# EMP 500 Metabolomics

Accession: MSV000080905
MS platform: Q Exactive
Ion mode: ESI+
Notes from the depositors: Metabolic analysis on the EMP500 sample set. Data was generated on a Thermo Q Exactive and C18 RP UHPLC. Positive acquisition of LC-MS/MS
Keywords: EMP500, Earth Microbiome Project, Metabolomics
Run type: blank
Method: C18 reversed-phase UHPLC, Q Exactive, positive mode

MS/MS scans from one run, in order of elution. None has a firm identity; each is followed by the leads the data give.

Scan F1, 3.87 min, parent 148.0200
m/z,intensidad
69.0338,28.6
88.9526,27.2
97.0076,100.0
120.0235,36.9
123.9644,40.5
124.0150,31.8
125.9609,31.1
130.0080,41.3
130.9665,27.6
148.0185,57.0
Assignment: Fragments with one fitting formula: 69.0338 C4H5O+.

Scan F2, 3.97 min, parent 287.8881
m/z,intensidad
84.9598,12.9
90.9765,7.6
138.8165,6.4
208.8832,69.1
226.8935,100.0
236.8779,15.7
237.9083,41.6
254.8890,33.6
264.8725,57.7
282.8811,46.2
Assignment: Reads as inorganic or metal-containing ion.

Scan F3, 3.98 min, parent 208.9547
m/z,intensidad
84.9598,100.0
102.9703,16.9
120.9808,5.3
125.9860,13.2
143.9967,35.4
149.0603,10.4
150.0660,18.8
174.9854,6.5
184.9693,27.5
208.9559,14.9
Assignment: Reads as inorganic or metal-containing ion.

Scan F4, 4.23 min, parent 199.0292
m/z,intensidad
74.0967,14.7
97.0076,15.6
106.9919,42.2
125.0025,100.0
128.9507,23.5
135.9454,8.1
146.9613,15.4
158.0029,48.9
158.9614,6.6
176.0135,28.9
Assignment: Unknown.

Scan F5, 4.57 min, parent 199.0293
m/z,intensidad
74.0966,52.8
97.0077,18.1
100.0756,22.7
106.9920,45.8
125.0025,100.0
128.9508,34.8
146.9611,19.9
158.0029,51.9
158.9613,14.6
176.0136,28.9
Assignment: No annotation.

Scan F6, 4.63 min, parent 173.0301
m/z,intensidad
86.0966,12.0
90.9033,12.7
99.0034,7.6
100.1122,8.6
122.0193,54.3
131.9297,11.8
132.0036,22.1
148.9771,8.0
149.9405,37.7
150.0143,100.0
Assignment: Unknown.

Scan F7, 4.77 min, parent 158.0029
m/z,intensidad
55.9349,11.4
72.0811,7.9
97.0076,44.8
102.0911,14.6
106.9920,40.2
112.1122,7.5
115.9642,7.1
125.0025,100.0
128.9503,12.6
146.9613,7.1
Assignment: Not annotated.

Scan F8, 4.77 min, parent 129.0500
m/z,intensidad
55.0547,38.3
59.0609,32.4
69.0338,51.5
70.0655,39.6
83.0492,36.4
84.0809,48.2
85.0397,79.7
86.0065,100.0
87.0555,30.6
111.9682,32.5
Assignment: Fragments with one fitting formula: 70.0655 C4H8N+, 59.0609 C2H7N2+, 55.0547 C4H7+.

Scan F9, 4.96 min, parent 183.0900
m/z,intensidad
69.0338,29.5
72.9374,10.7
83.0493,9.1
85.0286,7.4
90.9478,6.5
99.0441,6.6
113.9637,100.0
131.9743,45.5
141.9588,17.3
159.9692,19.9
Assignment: Unassigned.

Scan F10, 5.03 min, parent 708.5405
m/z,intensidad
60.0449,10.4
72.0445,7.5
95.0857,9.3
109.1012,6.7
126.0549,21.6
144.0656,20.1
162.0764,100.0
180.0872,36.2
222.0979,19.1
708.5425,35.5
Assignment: Likely Bacteriohopanetetrol carbapseudopentose ether, CC(CCC(O)C(O)C(O)COC1C(N)C(O)C(O)C1(O)CO)C1CCC2(C)C1CCC1(C)C2CCC2C3(C)CCCC(C)(C)C3CCC21C or a close isomer (C41H73NO8, [M+H]+). Class: Prenol lipids.
Possible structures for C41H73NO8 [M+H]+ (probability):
Bacteriohopanetetrol carbapseudopentose ether, CC(CCC(O)C(O)C(O)COC1C(N)C(O)C(O)C1(O)CO)C1CCC2(C)C1CCC1(C)C2CCC2C3(C)CCCC(C)(C)C3CCC21C (0.36)
Bacteriohopanetetrol glucosamine, CC(CCC(O)C(O)C(O)COC1OC(CO)C(O)C(O)C1N)C1CCC2(C)C1CCC1(C)C2CCC2C3(C)CCCC(C)(C)C3CCC21C (0.04)
other (0.60)
Peak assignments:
60.0449 = C2H6NO+
72.0445 = C3H6NO+
95.0857 = C7H11+
109.1012 = C8H13+
126.0549 = C6H8NO2+
144.0656 = C6H10NO3+
162.0764 = C6H12NO4+
180.0872 = C6H14NO5+
222.0979 = C8H16NO6+
708.5425 = C41H74NO8+ (precursor)

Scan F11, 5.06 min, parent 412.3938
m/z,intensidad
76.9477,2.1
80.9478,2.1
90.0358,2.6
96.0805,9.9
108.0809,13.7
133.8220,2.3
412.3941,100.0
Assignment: Candidate ion formulas, none certain: C29H50N+ (score 0.63, explains 53%). Assuming C29H50N+: assigned ions: 108.0809 C7H10N+, 96.0805 C6H10N+.

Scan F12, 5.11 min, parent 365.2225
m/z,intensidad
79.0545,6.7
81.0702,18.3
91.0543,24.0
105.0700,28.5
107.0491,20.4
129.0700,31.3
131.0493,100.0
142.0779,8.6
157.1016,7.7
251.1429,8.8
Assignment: Tentative composition C23H29N2O2+.
Peak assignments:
79.0545 = C6H7+
81.0702 = C6H9+
91.0543 = C7H7+
105.0700 = C8H9+
107.0491 = C7H7O+
129.0700 = C10H9+
131.0493 = C9H7O+
157.1016 = C12H13+
251.1429 = C18H19O+

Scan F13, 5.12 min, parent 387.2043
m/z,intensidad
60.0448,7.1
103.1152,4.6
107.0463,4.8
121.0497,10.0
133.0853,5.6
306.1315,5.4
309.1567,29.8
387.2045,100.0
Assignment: Tentative composition C23H28N2NaO2+. Another ion of the same compound would help confirm this.
Peak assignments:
60.0448 = C2H6NO+
107.0463 = C5H8NaO+
309.1567 = C17H22N2NaO2+ loss of C6H6
387.2045 = C23H28N2NaO2+ (precursor)

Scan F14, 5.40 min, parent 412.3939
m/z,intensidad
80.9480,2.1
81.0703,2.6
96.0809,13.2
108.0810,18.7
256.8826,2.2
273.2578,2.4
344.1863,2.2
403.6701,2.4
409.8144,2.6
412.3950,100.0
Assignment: Candidate ion formulas, none certain: C29H50N+ (score 0.72, explains 49%). Assuming C29H50N+: main product ions: 273.2578 C20H33+, 108.0810 C7H10N+, 96.0809 C6H10N+, 81.0703 C6H9+.

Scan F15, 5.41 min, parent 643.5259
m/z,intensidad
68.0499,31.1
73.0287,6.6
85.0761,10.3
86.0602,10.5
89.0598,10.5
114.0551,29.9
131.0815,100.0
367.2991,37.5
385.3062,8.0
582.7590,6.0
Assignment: Fragments with one fitting formula: 131.0815 C5H11N2O2+, 114.0551 C5H8NO2+, 89.0598 C4H9O2+, 86.0602 C4H8NO+, 85.0761 C4H9N2+, 73.0287 C3H5O2+, 68.0499 C4H6N+.

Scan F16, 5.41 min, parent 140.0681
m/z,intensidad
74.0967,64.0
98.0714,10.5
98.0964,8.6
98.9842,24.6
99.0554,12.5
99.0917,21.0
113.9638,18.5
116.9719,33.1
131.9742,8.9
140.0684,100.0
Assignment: Fragments with one fitting formula: 99.0554 C4H7N2O+, 98.0714 C4H8N3+.

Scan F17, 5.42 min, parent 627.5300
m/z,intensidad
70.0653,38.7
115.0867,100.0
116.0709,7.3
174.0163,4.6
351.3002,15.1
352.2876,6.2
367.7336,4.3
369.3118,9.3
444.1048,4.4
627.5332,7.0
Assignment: Likely formula C36H70N2O6 ([M+H]+, ion C36H71N2O6+). Class: Carboxylic acids and derivatives.
Peak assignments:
70.0653 = C4H8N+
115.0867 = C5H11N2O+
116.0709 = C5H10NO2+
351.3002 = C21H39N2O2+
369.3118 = C21H41N2O3+
627.5332 = C36H71N2O6+ (precursor)

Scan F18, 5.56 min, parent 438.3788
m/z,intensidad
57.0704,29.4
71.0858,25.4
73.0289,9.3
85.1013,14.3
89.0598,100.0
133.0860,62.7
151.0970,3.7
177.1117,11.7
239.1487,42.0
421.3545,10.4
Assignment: Likely formula C23H48O6 ([M+NH4]+, ion C23H52NO6+). Class: Organooxygen compounds.
Possible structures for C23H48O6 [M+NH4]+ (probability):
2-[2-[2-[2-(2-tridecoxyethoxy)ethoxy]ethoxy]ethoxy]ethanol, CCCCCCCCCCCCCOCCOCCOCCOCCOCCO (0.30)
CCCCCCCCCCCC(C)OCCOCCOCCOCCOCCO (in silico) (0.07)
other (0.63)
Peak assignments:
57.0704 = C4H9+
71.0858 = C5H11+
73.0289 = C3H5O2+
85.1013 = C6H13+
239.1487 = C10H23O6+
421.3545 = C23H49O6+ loss of NH3

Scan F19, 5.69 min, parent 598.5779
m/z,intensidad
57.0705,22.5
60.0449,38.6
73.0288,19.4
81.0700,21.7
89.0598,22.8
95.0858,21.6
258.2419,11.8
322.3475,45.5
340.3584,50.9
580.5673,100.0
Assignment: Likely the lipid Cer 37:0;O3 (C37H75NO4, [M+H]+).
Peak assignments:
57.0705 = C4H9+
60.0449 = C2H6NO+
73.0288 = C3H5O2+
81.0700 = C6H9+
95.0858 = C7H11+
258.2419 = C15H32NO2+
322.3475 = C22H44N+
340.3584 = C22H46NO+
580.5673 = C37H74NO3+ loss of H2O

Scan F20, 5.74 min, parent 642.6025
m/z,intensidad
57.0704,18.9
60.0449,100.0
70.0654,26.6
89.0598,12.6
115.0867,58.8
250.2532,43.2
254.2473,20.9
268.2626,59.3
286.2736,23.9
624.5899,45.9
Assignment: Likely the lipid Cer 39:0;O4 (C39H79NO5, [M+H]+).
Peak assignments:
57.0704 = C4H9+
60.0449 = C2H6NO+
70.0654 = C4H8N+
250.2532 = C17H32N+
254.2473 = C16H32NO+
268.2626 = C17H34NO+
286.2736 = C17H36NO2+

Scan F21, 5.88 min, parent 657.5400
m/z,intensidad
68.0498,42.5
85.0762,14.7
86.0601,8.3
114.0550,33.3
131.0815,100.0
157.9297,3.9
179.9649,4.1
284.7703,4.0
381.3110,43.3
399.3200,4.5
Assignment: Candidate ion formulas, none certain: C37H73N2O7+ (score 0.52, explains 78%). Assuming C37H73N2O7+: main product ions: 381.3110 C22H41N2O3+, 131.0815 C5H11N2O2+, 114.0550 C5H8NO2+, 86.0601 C4H8NO+, 85.0762 C4H9N2+, 68.0498 C4H6N+.

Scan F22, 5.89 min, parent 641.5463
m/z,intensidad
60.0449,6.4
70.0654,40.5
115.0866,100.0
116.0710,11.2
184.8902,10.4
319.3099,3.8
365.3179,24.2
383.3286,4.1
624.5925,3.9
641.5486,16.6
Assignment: Likely formula C37H72N2O6 ([M+H]+, ion C37H73N2O6+). Class: Carboxylic acids and derivatives.
Possible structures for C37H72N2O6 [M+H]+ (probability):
CC(C)CCCCCCCCCCCC(CC(=O)NC(CCCN)C(=O)O)OC(=O)CC(O)CCCCCCCCCC(C)C (in silico) (0.12)
CC(C)CCCCCCCCCCCC(O)CC(=O)NC(CCCN)C(=O)OC(CCCCCCCCCC(C)C)CC(=O)O (in silico) (0.04)
other (0.84)
Peak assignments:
60.0449 = C2H6NO+
70.0654 = C4H8N+
115.0866 = C5H11N2O+
116.0710 = C5H10NO2+
365.3179 = C22H41N2O2+
383.3286 = C22H43N2O3+
641.5486 = C37H73N2O6+ (precursor)

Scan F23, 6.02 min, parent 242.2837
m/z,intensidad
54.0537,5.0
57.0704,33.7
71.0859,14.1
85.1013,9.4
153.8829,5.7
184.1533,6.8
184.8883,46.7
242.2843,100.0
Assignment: Ion formula C16H36N+; adduct and structure open.

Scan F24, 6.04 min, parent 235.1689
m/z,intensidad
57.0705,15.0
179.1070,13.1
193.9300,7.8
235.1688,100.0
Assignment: Tentatively 3,5-Ditert-butyl-4-hydroxybenzaldehyde, CC(C)(C)c1cc(C=O)cc(C(C)(C)C)c1O or a related isomer (C15H22O2, [M+H]+).
Possible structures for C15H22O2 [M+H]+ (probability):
3,5-Ditert-butyl-4-hydroxybenzaldehyde, CC(C)(C)c1cc(C=O)cc(C(C)(C)C)c1O (0.49)
3,5-Di-tert-butylsalicylaldehyde, CC(C)(C)c1cc(C=O)c(O)c(C(C)(C)C)c1 (0.17)
other (0.34)
Peak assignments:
57.0705 = C4H9+
179.1070 = C11H15O2+ loss of C4H8
235.1688 = C15H23O2+ (precursor)

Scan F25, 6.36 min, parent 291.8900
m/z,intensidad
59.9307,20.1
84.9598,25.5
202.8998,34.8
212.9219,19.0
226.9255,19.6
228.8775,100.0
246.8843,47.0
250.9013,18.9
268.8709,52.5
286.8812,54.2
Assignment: Reads as inorganic or metal-containing ion.

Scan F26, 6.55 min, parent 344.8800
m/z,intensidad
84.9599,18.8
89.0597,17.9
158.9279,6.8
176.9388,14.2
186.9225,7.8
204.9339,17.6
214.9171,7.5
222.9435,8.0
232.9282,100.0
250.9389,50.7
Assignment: Reads as inorganic or metal-containing ion.

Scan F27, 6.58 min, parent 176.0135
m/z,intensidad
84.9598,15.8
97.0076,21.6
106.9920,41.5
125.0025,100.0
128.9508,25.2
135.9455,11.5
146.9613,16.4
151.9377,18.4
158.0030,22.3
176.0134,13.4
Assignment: Neutral losses: H2O to 158.0030.

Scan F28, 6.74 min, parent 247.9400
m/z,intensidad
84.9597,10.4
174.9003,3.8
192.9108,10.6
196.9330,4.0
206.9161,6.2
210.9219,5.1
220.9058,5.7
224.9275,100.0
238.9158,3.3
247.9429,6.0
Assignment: Reads as inorganic or metal-containing ion.

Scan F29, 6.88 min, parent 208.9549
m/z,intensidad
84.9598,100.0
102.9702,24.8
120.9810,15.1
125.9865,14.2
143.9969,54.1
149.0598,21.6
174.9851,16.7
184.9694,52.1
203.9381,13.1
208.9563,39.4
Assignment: Reads as inorganic or metal-containing ion.

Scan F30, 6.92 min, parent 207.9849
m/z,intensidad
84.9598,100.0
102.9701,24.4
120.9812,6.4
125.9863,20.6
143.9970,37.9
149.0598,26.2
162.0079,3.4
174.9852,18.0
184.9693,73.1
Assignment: Reads as inorganic or metal-containing ion.

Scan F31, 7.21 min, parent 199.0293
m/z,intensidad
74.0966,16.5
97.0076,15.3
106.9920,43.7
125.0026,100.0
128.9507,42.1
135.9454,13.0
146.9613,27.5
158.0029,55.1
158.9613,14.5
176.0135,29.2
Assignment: No confident match or formula.

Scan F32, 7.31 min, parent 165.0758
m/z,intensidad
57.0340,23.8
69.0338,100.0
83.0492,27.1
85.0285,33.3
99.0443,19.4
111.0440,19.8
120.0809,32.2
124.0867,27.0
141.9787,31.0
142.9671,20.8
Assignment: Neutral losses: 3 H2O to 111.0440. Fragments with one fitting formula: 99.0443 C5H7O2+, 57.0340 C3H5O+.

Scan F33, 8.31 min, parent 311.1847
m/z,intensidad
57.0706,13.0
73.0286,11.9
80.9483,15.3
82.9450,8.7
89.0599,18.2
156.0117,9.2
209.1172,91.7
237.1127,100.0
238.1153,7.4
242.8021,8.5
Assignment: Tentative composition C17H27O5+. The call may need more than this one scan.
Peak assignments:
57.0706 = C4H9+
73.0286 = C3H5O2+
209.1172 = C12H17O3+
237.1127 = C13H17O4+ loss of C4H10O

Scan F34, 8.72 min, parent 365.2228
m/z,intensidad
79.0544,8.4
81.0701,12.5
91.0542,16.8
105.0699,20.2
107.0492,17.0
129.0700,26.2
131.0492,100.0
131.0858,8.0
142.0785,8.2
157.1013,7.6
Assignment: Tentative composition C23H29N2O2+.
Peak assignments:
79.0544 = C6H7+
81.0701 = C6H9+
91.0542 = C7H7+
105.0699 = C8H9+
107.0492 = C7H7O+
129.0700 = C10H9+
131.0492 = C9H7O+
131.0858 = C10H11+
157.1013 = C12H13+
